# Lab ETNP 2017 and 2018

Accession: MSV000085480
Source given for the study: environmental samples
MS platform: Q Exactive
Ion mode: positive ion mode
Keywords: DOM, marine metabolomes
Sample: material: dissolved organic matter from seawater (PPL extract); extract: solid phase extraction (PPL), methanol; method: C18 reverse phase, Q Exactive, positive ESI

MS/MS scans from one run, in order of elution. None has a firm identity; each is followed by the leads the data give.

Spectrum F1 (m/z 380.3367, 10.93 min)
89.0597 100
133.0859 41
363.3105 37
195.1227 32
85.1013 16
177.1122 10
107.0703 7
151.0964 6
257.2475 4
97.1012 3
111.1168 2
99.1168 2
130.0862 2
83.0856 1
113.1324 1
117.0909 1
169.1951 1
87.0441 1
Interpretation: [M+NH4]+ of C20H42O5; probably 3,6,9,12-Tetraoxatetracosan-1-ol, CCCCCCCCCCCCOCCOCCOCCOCCO or a near isomer.
Candidates for C20H42O5 [M+NH4]+, with the chance of each: 0.83 3,6,9,12-Tetraoxatetracosan-1-ol, CCCCCCCCCCCCOCCOCCOCCOCCO; 0.06 2-[2-[2-[2-(3-methylundecoxy)ethoxy]ethoxy]ethoxy]ethanol, CCCCCCCCC(C)CCOCCOCCOCCOCCO; 0.11 none of these
Assigned peaks: 85.1013 C6H13+; 107.0703 C4H11O3+; 151.0964 C6H15O4+; 195.1227 C8H19O5+; 363.3105 C20H43O5+ (loss of NH3)

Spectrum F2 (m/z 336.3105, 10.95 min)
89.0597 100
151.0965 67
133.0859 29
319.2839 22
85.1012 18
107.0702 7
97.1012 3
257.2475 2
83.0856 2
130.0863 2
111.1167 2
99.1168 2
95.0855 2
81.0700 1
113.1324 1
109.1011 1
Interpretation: [M+NH4]+ of C18H38O4; probably Triethylene Glycol Monododecyl Ether, CCCCCCCCCCCCOCCOCCOCCO or a near isomer.
Candidates for C18H38O4 [M+NH4]+, with the chance of each: 0.72 Triethylene Glycol Monododecyl Ether, CCCCCCCCCCCCOCCOCCOCCO; 0.06 2-[2-[2-(10-methylundecoxy)ethoxy]ethoxy]ethanol, CC(C)CCCCCCCCCOCCOCCOCCO; 0.05 2-[2-[2-(3-methylundecoxy)ethoxy]ethoxy]ethanol, CCCCCCCCC(C)CCOCCOCCOCCO; 0.04 2-[2-[2-(9-methylundecoxy)ethoxy]ethoxy]ethanol, CCC(C)CCCCCCCCOCCOCCOCCO; 0.03 2-[2-[2-(5-methylundecoxy)ethoxy]ethoxy]ethanol, CCCCCCC(C)CCCCOCCOCCOCCO; 0.10 none of these
Assigned peaks: 85.1012 C6H13+; 107.0702 C4H11O3+; 151.0965 C6H15O4+; 319.2839 C18H39O4+ (loss of NH3)

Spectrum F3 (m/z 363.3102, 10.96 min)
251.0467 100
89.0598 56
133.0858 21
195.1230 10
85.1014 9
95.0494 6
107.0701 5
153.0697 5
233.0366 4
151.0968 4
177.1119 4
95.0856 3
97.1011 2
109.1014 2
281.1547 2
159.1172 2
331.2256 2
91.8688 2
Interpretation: Ion formula C20H43O5+; adduct and structure open.

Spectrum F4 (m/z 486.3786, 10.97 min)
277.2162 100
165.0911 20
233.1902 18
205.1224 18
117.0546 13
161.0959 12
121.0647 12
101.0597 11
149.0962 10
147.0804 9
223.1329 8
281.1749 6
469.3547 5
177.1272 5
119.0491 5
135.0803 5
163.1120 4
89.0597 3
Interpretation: Likely formula C27H48O6 ([M+NH4]+, ion C27H52NO6+). A better scan would help confirm this.
Assigned peaks: 101.0597 C5H9O2+; 117.0546 C5H9O3+; 119.0491 C8H7O+; 121.0647 C8H9O+; 135.0803 C9H11O+; 147.0804 C10H11O+; 149.0962 C10H13O+; 161.0959 C11H13O+; 163.1120 C11H15O+; 165.0911 C10H13O2+; 177.1272 C12H17O+; 205.1224 C13H17O2+; 223.1329 C13H19O3+; 233.1902 C16H25O+

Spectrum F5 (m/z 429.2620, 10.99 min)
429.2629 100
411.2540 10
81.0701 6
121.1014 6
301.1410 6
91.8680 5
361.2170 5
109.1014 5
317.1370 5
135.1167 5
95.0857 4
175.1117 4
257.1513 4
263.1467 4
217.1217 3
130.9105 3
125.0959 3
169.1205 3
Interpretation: Ion formula C26H37O5+; adduct and structure open. A better scan would help confirm this.
Assigned peaks: 81.0701 C6H9+; 95.0857 C7H11+; 109.1014 C8H13+; 121.1014 C9H13+; 125.0959 C8H13O+; 135.1167 C10H15+; 175.1117 C12H15O+; 217.1217 C14H17O2+; 361.2170 C25H29O2+ (loss of CH8O3); 411.2540 C26H35O4+ (loss of H2O); 429.2629 C26H37O5+ precursor

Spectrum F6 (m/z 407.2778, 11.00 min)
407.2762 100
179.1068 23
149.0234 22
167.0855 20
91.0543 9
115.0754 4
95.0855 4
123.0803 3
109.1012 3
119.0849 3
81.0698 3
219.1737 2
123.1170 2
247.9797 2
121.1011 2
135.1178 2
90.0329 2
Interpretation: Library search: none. Tentative formulas, best first: C24H39O5+ (84% of fragment height). Low-mass fragments fit 123.1170 C9H15+, 123.0803 C8H11O+, 121.1011 C9H13+, 115.0754 C6H11O2+, 109.1012 C8H13+, 95.0855 C7H11+, 91.0543 C7H7+, 81.0698 C6H9+.

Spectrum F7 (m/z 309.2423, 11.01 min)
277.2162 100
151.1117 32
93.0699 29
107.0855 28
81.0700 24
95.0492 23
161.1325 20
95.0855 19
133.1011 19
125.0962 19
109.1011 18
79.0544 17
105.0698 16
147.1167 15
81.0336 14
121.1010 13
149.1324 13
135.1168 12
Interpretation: Likely the lipid FA 18:3;O methyl ester (C19H32O3, [M+H]+).
Assigned peaks: 79.0544 C6H7+; 81.0336 C5H5O+; 81.0700 C6H9+; 93.0699 C7H9+; 95.0492 C6H7O+; 95.0855 C7H11+; 105.0698 C8H9+; 107.0855 C8H11+; 109.1011 C8H13+; 121.1010 C9H13+; 125.0962 C8H13O+; 133.1011 C10H13+; 135.1168 C10H15+; 147.1167 C11H15+; 149.1324 C11H17+; 151.1117 C10H15O+; 161.1325 C12H17+; 277.2162 C18H29O2+ (loss of CH4O)

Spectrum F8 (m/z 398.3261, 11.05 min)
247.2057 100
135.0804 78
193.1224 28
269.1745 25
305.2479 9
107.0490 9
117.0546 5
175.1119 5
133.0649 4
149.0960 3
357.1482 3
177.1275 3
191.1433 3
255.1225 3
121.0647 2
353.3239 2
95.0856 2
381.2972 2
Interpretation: Likely formula C23H40O4 ([M+NH4]+, ion C23H44NO4+).
Assigned peaks: 107.0490 C7H7O+; 117.0546 C5H9O3+; 135.0804 C9H11O+; 175.1119 C12H15O+; 193.1224 C12H17O2+; 269.1745 C15H25O4+; 305.2479 C20H33O2+ (loss of C3H11NO2)

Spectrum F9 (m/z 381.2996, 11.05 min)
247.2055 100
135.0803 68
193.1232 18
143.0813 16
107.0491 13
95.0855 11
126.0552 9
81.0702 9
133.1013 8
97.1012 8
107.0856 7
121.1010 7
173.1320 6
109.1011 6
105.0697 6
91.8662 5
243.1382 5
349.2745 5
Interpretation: Likely formula C23H40O4 ([M+H]+, ion C23H41O4+).
Assigned peaks: 81.0702 C6H9+; 95.0855 C7H11+; 97.1012 C7H13+; 105.0697 C8H9+; 107.0491 C7H7O+; 107.0856 C8H11+; 109.1011 C8H13+; 121.1010 C9H13+; 133.1013 C10H13+; 135.0803 C9H11O+; 173.1320 C13H17+; 193.1232 C12H17O2+; 247.2055 C17H27O+; 349.2745 C22H37O3+ (loss of CH4O)

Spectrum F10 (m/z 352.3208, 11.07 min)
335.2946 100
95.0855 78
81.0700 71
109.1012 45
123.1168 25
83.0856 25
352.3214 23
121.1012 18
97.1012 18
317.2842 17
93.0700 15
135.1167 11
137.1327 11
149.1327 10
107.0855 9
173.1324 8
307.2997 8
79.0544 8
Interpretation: A weak lead: FA 22:3, C22H38O2, [M+NH4]+.
Assigned peaks: 79.0544 C6H7+; 81.0700 C6H9+; 83.0856 C6H11+; 93.0700 C7H9+; 95.0855 C7H11+; 97.1012 C7H13+; 107.0855 C8H11+; 109.1012 C8H13+; 121.1012 C9H13+; 123.1168 C9H15+; 135.1167 C10H15+; 137.1327 C10H17+; 149.1327 C11H17+; 173.1324 C13H17+; 307.2997 C21H39O+ (loss of CH3NO); 317.2842 C22H37O+ (loss of H2O + NH3); 335.2946 C22H39O2+ (loss of NH3); 352.3214 C22H42NO2+ precursor

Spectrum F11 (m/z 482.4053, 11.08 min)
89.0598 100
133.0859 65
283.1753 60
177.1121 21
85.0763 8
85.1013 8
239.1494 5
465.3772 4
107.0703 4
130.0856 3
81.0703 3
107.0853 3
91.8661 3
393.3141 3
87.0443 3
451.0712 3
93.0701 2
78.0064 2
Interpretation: Likely formula C25H52O7 ([M+NH4]+, ion C25H56NO7+).
Candidates for C25H52O7 [M+NH4]+, with the chance of each: 0.27 CCCCCCCCCCCCCOCCOCCOCCOCCOCCOCCO; 0.08 CCCCCCCCCCCC(C)OCCOCCOCCOCCOCCOCCO (in silico); 0.65 none of these
Assigned peaks: 85.1013 C6H13+; 239.1494 C10H23O6+; 283.1753 C12H27O7+; 465.3772 C25H53O7+ (loss of NH3)

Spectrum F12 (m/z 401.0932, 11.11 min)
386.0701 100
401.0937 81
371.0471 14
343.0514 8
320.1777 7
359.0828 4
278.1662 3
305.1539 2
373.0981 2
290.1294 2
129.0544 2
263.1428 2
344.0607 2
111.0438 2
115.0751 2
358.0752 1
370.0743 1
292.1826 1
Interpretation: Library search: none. Tentative formulas, best first: C25H18ClO3+ (69% of fragment height).

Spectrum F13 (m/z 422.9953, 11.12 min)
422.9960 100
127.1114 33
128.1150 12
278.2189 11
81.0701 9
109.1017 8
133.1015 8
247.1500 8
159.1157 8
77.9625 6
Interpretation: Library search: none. No formula scored well. Low-mass fragments fit 133.1015 C10H13+, 127.1114 C8H15O+, 81.0701 C6H9+.

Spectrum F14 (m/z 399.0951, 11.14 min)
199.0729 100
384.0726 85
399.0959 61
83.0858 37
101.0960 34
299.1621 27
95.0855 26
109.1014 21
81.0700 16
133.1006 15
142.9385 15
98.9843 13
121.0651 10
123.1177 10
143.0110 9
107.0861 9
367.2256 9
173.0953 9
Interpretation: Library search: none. Tentative formulas, best first: C17H20ClN2O7+ (62% of fragment height). Low-mass fragments fit 121.0651 C8H9O+, 109.1014 C8H13+, 101.0960 C6H13O+, 95.0855 C7H11+, 83.0858 C6H11+, 81.0700 C6H9+.

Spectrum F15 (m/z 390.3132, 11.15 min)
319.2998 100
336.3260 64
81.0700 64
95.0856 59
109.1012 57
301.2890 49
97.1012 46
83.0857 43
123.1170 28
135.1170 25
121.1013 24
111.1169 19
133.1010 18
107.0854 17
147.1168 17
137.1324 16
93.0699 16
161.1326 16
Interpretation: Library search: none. No formula scored well. Low-mass fragments fit 161.1326 C12H17+, 147.1168 C11H15+, 137.1324 C10H17+, 135.1170 C10H15+, 133.1010 C10H13+, 123.1170 C9H15+, 121.1013 C9H13+, 111.1169 C8H15+, 109.1012 C8H13+, 107.0854 C8H11+, 97.1012 C7H13+, 95.0856 C7H11+, 93.0699 C7H9+, 83.0857 C6H11+, 81.0700 C6H9+.

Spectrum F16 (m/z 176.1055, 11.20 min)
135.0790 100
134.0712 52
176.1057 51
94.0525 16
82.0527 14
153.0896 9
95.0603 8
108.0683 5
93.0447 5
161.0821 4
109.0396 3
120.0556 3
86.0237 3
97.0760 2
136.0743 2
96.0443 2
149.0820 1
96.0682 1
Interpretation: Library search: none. No formula scored well. Low-mass fragments fit 134.0712 C7H8N3+.

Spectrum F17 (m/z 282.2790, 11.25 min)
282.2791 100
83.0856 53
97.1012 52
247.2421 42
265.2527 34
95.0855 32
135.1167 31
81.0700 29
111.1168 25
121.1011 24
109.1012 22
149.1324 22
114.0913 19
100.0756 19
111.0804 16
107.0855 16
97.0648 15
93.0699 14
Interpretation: A weak lead: FA 18:1 amide, C18H35NO, [M+H]+.
Assigned peaks: 81.0700 C6H9+; 83.0856 C6H11+; 93.0699 C7H9+; 95.0855 C7H11+; 97.0648 C6H9O+; 97.1012 C7H13+; 100.0756 C5H10NO+; 107.0855 C8H11+; 109.1012 C8H13+; 111.0804 C7H11O+; 111.1168 C8H15+; 114.0913 C6H12NO+; 121.1011 C9H13+; 135.1167 C10H15+; 149.1324 C11H17+; 247.2421 C18H31+ (loss of H2O + NH3); 265.2527 C18H33O+ (loss of NH3); 282.2791 C18H36NO+ precursor

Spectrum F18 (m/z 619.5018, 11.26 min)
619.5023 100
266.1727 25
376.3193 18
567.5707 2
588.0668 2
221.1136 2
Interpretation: Tentative composition C35H68N2NaO5+. Another ion of the same compound would help confirm this.
Assigned peaks: 221.1136 C8H17N2O5+; 266.1727 C13H25NNaO3+; 376.3193 C22H43NNaO2+; 619.5023 C35H68N2NaO5+ precursor

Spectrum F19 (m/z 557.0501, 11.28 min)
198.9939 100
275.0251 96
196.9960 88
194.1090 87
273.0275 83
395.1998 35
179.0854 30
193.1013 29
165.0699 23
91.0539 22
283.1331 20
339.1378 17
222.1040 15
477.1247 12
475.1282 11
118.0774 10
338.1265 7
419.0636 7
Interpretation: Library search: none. No formula scored well. Low-mass fragments fit 91.0539 C7H7+.

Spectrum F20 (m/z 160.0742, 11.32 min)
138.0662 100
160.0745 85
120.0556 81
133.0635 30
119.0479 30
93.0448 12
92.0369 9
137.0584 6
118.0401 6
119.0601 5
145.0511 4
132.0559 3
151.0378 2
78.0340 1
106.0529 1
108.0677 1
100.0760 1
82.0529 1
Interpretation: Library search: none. No formula scored well. Losses from the precursor: HCN to 133.0635. Low-mass fragments fit 120.0556 C6H6N3+, 119.0601 C7H7N2+, 118.0401 C6H4N3+, 93.0448 C5H5N2+.

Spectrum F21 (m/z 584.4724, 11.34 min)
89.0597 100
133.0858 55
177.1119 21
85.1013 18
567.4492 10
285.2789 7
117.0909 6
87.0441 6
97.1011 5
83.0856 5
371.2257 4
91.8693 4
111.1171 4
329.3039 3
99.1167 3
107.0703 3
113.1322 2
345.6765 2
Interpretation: Tentatively CCCCCCCCCCCCCCOCCOCCOCCOCCOCCOCCOCCOCCO or a related isomer (C30H62O9, [M+NH4]+).
Candidates for C30H62O9 [M+NH4]+, with the chance of each: 0.65 CCCCCCCCCCCCCCOCCOCCOCCOCCOCCOCCOCCOCCO; 0.35 none of these
Assigned peaks: 83.0856 C6H11+; 85.1013 C6H13+; 87.0441 C4H7O2+; 89.0597 C4H9O2+; 97.1011 C7H13+; 117.0909 C6H13O2+; 133.0858 C6H13O3+; 177.1119 C8H17O4+; 285.2789 C18H37O2+

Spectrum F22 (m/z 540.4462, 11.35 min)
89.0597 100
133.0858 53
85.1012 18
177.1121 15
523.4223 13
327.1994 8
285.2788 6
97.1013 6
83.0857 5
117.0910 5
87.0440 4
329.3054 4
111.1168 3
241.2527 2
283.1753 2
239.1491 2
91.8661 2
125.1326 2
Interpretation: Tentatively CCCCCCCCCCCCCCOCCOCCOCCOCCOCCOCCOCCO or a related isomer (C28H58O8, [M+NH4]+). Likely class: Organooxygen compounds.
Candidates for C28H58O8 [M+NH4]+, with the chance of each: 0.52 CCCCCCCCCCCCCCOCCOCCOCCOCCOCCOCCOCCO; 0.48 none of these
Assigned peaks: 83.0857 C6H11+; 85.1012 C6H13+; 87.0440 C4H7O2+; 97.1013 C7H13+; 117.0910 C6H13O2+; 285.2788 C18H37O2+

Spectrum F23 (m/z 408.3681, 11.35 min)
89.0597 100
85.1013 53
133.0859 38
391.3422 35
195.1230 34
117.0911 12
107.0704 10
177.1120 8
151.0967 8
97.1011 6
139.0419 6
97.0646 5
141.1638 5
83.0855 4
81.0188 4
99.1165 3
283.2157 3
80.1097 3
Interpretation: Tentatively 2-[2-[2-(2-tetradecoxyethoxy)ethoxy]ethoxy]ethanol, CCCCCCCCCCCCCCOCCOCCOCCOCCO or a related isomer (C22H46O5, [M+NH4]+).
Candidates for C22H46O5 [M+NH4]+, with the chance of each: 0.25 CCCCCCCCCCOCC(C)OCC(C)OCC(C)OCC(C)O; 0.14 2-[2-[2-(2-tetradecoxyethoxy)ethoxy]ethoxy]ethanol, CCCCCCCCCCCCCCOCCOCCOCCOCCO; 0.10 1-[2-[2-[2-(2-butoxyethoxy)ethoxy]ethoxy]ethoxy]decane, CCCCCCCCCCOCCOCCOCCOCCOCCCC; 0.51 none of these
Assigned peaks: 83.0855 C6H11+; 85.1013 C6H13+; 97.0646 C6H9O+; 97.1011 C7H13+; 107.0704 C4H11O3+; 117.0911 C6H13O2+; 141.1638 C10H21+; 151.0967 C6H15O4+; 195.1230 C8H19O5+; 391.3422 C22H47O5+ (loss of NH3)

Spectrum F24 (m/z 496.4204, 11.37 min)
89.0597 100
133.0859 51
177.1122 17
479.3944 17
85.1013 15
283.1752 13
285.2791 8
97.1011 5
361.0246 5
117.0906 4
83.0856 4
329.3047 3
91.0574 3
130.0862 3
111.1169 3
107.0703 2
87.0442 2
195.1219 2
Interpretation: Tentatively 3,6,9,12,15,18-Hexaoxadotriacontan-1-ol, CCCCCCCCCCCCCCOCCOCCOCCOCCOCCOCCO or a related isomer (C26H54O7, [M+NH4]+).
Candidates for C26H54O7 [M+NH4]+, with the chance of each: 0.59 3,6,9,12,15,18-Hexaoxadotriacontan-1-ol, CCCCCCCCCCCCCCOCCOCCOCCOCCOCCOCCO; 0.41 none of these
Assigned peaks: 83.0856 C6H11+; 85.1013 C6H13+; 97.1011 C7H13+; 117.0906 C6H13O2+; 283.1752 C12H27O7+; 479.3944 C26H55O7+ (loss of NH3)

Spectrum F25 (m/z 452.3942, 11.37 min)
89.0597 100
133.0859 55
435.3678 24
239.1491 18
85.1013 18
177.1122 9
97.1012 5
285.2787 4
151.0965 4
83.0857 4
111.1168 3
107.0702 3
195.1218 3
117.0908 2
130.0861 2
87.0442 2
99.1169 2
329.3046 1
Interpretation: Tentatively CCCCCCCCCCCCCCOCCOCCOCCOCCOCCO or a related isomer (C24H50O6, [M+NH4]+).
Candidates for C24H50O6 [M+NH4]+, with the chance of each: 0.54 CCCCCCCCCCCCCCOCCOCCOCCOCCOCCO; 0.46 none of these
Assigned peaks: 85.1013 C6H13+; 97.1012 C7H13+; 151.0965 C6H15O4+; 239.1491 C10H23O6+; 435.3678 C24H51O6+ (loss of NH3)
